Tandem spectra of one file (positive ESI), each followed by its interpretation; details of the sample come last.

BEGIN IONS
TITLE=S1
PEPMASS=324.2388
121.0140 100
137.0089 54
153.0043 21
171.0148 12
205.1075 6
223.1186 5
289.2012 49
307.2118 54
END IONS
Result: Losses from the precursor: NH3 to 307.2118, H2O + NH3 to 289.2012. Eluted at 13.7 min.

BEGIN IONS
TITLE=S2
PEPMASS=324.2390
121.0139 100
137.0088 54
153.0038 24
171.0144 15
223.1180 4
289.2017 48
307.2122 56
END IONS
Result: Losses from the precursor: NH3 to 307.2122, H2O + NH3 to 289.2017. Eluted at 13.7 min.

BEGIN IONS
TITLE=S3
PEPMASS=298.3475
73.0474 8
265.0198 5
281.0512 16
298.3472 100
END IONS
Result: Likely siloxane background ion. Estimated probability 0.95. Eluted at 14.1 min.

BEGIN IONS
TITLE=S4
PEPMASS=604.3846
87.0447 23 C4H7O2+
121.0655 18 C8H9O+
161.0603 5 C10H9O2+
163.0760 30 C10H11O2+
177.1280 100 C12H17O+ (piece *Cc1cc(C)c(O)c(C(C)(C)C)c1)
178.1314 15
207.1021 39 C12H15O3+
208.1056 5
217.1231 18 C14H17O2+
219.1385 17 C14H19O2+ (piece *C(=O)CCc1cc(C)c(O)c(C(C)(C)C)c1)
263.1646 49 C16H23O3+ (piece *CCOC(=O)CCc1cc(C)c(O)c(C(C)(C)C)c1)
264.1682 8
475.2331 10 C26H35O8+
531.2958 7 C30H43O8+ (loss of C4H11N)
604.3846 25 C34H54NO8+ (precursor)
END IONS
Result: [M+NH4]+ of C34H50O8, probably Cc1cc(CCC(=O)OCCOCCOCCOC(=O)CCc2cc(C)c(O)c(C(C)(C)C)c2)cc(C(C)(C)C)c1O. Class: Benzene and substituted derivatives. Estimated probability 0.84. Eluted at 13.9 min.
Structure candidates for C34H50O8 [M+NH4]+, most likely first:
- Cc1cc(CCC(=O)OCCOCCOCCOC(=O)CCc2cc(C)c(O)c(C(C)(C)C)c2)cc(C(C)(C)C)c1O: 84%
- not listed: 16%

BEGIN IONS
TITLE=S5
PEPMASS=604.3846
87.0447 22 C4H7O2+
121.0654 16 C8H9O+
161.0601 5 C10H9O2+
163.0759 28 C10H11O2+
177.1279 100 C12H17O+ (piece *Cc1cc(C)c(O)c(C(C)(C)C)c1)
178.1312 14
207.1020 37 C12H15O3+
217.1229 20 C14H17O2+
219.1385 16 C14H19O2+ (piece *C(=O)CCc1cc(C)c(O)c(C(C)(C)C)c1)
263.1645 43 C16H23O3+ (piece *CCOC(=O)CCc1cc(C)c(O)c(C(C)(C)C)c1)
475.2333 8 C26H35O8+
531.2954 6 C30H43O8+ (loss of C4H11N)
604.3838 22 C34H54NO8+ (precursor)
END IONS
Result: [M+NH4]+ of C34H50O8, probably Cc1cc(CCC(=O)OCCOCCOCCOC(=O)CCc2cc(C)c(O)c(C(C)(C)C)c2)cc(C(C)(C)C)c1O. Class: Benzene and substituted derivatives. Estimated probability 0.84. Eluted at 13.9 min.
Structure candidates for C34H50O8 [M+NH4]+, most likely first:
- Cc1cc(CCC(=O)OCCOCCOCCOC(=O)CCc2cc(C)c(O)c(C(C)(C)C)c2)cc(C(C)(C)C)c1O: 84%
- not listed: 16%

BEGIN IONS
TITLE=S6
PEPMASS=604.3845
87.0446 18 C4H7O2+
121.0652 14 C8H9O+
163.0757 24 C10H11O2+
177.1278 100 C12H17O+ (piece *Cc1cc(C)c(O)c(C(C)(C)C)c1)
178.1313 12
207.1020 35 C12H15O3+
219.1383 14 C14H19O2+ (piece *C(=O)CCc1cc(C)c(O)c(C(C)(C)C)c1)
263.1644 46 C16H23O3+ (piece *CCOC(=O)CCc1cc(C)c(O)c(C(C)(C)C)c1)
475.2331 10 C26H35O8+
531.2953 7 C30H43O8+ (loss of C4H11N)
604.3839 26 C34H54NO8+ (precursor)
END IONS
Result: [M+NH4]+ of C34H50O8, probably Cc1cc(CCC(=O)OCCOCCOCCOC(=O)CCc2cc(C)c(O)c(C(C)(C)C)c2)cc(C(C)(C)C)c1O. Class: Benzene and substituted derivatives. Estimated probability 0.84. Eluted at 13.6 min.
Structure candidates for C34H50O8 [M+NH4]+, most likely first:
- Cc1cc(CCC(=O)OCCOCCOCCOC(=O)CCc2cc(C)c(O)c(C(C)(C)C)c2)cc(C(C)(C)C)c1O: 84%
- not listed: 16%

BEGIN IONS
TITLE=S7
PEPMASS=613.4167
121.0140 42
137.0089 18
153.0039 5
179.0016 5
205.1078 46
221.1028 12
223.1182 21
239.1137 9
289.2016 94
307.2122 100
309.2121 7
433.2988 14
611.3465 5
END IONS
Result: Possibly a dimer of the ion at 307.2122. Formula candidates: C31H57N4O8+, score 0.10. Eluted at 13.7 min.

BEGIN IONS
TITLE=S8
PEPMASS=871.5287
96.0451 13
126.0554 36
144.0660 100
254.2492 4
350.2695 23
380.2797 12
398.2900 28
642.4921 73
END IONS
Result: Low-mass fragments fit 144.0660 C6H10NO3+, 96.0451 C5H6NO+. Eluted at 14.1 min.

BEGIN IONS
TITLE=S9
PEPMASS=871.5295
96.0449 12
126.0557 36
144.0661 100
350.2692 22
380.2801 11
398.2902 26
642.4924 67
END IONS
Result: Low-mass fragments fit 144.0661 C6H10NO3+, 126.0557 C6H8NO2+. Eluted at 14.1 min.

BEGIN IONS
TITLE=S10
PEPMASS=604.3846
87.0444 19 C4H7O2+
163.0759 24 C10H11O2+
177.1279 100 C12H17O+ (piece *Cc1cc(C)c(O)c(C(C)(C)C)c1)
207.1020 31 C12H15O3+
217.1232 9 C14H17O2+
219.1383 14 C14H19O2+ (piece *C(=O)CCc1cc(C)c(O)c(C(C)(C)C)c1)
263.1646 39 C16H23O3+ (piece *CCOC(=O)CCc1cc(C)c(O)c(C(C)(C)C)c1)
475.2308 6 C26H35O8+
531.2946 5 C30H43O8+ (loss of C4H11N)
604.3843 23 C34H54NO8+ (precursor)
END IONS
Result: [M+NH4]+ of C34H50O8, probably Cc1cc(CCC(=O)OCCOCCOCCOC(=O)CCc2cc(C)c(O)c(C(C)(C)C)c2)cc(C(C)(C)C)c1O. Class: Benzene and substituted derivatives. Estimated probability 0.83. Eluted at 14.1 min.
Structure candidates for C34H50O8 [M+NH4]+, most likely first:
- Cc1cc(CCC(=O)OCCOCCOCCOC(=O)CCc2cc(C)c(O)c(C(C)(C)C)c2)cc(C(C)(C)C)c1O: 83%
- not listed: 17%

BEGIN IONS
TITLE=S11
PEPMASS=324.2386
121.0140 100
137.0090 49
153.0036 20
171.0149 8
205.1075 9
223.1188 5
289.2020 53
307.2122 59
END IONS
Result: Losses from the precursor: NH3 to 307.2122, H2O + NH3 to 289.2020. Eluted at 13.6 min.

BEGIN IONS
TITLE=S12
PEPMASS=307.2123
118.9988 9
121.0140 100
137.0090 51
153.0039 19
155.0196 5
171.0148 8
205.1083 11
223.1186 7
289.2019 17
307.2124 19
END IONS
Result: Losses from the precursor: H2O to 289.2019. Formula candidates: C16H27N4O2+, score 0.23. Eluted at 13.5 min.

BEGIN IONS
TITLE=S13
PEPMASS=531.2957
87.0446 27 C4H7O2+
121.0652 66 C8H9O+ (piece *Cc1ccc(O)c(C)c1)
163.0760 13 C10H11O2+ (piece *C(=O)CCc1ccc(O)c(C)c1)
177.1277 65 C12H17O+ (piece *Cc1cc(C)c(O)c(C(C)(C)C)c1)
207.1019 100 C12H15O3+ (piece *CCOC(=O)CCc1ccc(O)c(C)c1)
219.1382 7 C14H19O2+ (piece *C(=O)CCc1cc(C)c(O)c(C(C)(C)C)c1)
263.1644 39 C16H23O3+ (piece *CCOC(=O)CCc1cc(C)c(O)c(C(C)(C)C)c1)
END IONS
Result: [M+H]+ of C30H42O8, probably Cc1cc(CCC(=O)OCCOCCOCCOC(=O)CCc2cc(C)c(O)c(C(C)(C)C)c2)ccc1O. Class: Benzene and substituted derivatives. Estimated probability 0.72. Eluted at 13.7 min.
Structure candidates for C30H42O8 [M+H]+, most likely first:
- Cc1cc(CCC(=O)OCCOCCOCCOC(=O)CCc2cc(C)c(O)c(C(C)(C)C)c2)ccc1O: 72%
- not listed: 28%

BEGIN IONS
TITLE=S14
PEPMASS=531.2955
87.0446 26 C4H7O2+
121.0653 67 C8H9O+ (piece *Cc1ccc(O)c(C)c1)
163.0759 12 C10H11O2+ (piece *C(=O)CCc1ccc(O)c(C)c1)
177.1278 62 C12H17O+ (piece *Cc1cc(C)c(O)c(C(C)(C)C)c1)
207.1019 100 C12H15O3+ (piece *CCOC(=O)CCc1ccc(O)c(C)c1)
219.1385 7 C14H19O2+ (piece *C(=O)CCc1cc(C)c(O)c(C(C)(C)C)c1)
263.1644 39 C16H23O3+ (piece *CCOC(=O)CCc1cc(C)c(O)c(C(C)(C)C)c1)
END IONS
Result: [M+H]+ of C30H42O8, probably Cc1cc(CCC(=O)OCCOCCOCCOC(=O)CCc2cc(C)c(O)c(C(C)(C)C)c2)ccc1O. Class: Benzene and substituted derivatives. Estimated probability 0.72. Eluted at 13.7 min.
Structure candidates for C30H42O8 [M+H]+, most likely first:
- Cc1cc(CCC(=O)OCCOCCOCCOC(=O)CCc2cc(C)c(O)c(C(C)(C)C)c2)ccc1O: 72%
- not listed: 28%

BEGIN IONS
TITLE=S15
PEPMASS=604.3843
87.0446 20 C4H7O2+
121.0652 16 C8H9O+
163.0756 28 C10H11O2+
177.1279 100 C12H17O+ (piece *Cc1cc(C)c(O)c(C(C)(C)C)c1)
178.1313 14
207.1019 43 C12H15O3+
208.1055 5
219.1382 16 C14H19O2+ (piece *C(=O)CCc1cc(C)c(O)c(C(C)(C)C)c1)
263.1643 60 C16H23O3+ (piece *CCOC(=O)CCc1cc(C)c(O)c(C(C)(C)C)c1)
264.1677 10
475.2323 16 C26H35O8+
531.2949 10 C30H43O8+ (loss of C4H11N)
604.3840 39 C34H54NO8+ (precursor)
END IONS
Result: [M+NH4]+ of C34H50O8, probably Cc1cc(CCC(=O)OCCOCCOCCOC(=O)CCc2cc(C)c(O)c(C(C)(C)C)c2)cc(C(C)(C)C)c1O. Class: Benzene and substituted derivatives. Estimated probability 0.85. Eluted at 13.6 min.
Structure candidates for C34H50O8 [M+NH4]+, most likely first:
- Cc1cc(CCC(=O)OCCOCCOCCOC(=O)CCc2cc(C)c(O)c(C(C)(C)C)c2)cc(C(C)(C)C)c1O: 85%
- not listed: 15%

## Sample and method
Acquired on: impact II
Run type: blank
Project: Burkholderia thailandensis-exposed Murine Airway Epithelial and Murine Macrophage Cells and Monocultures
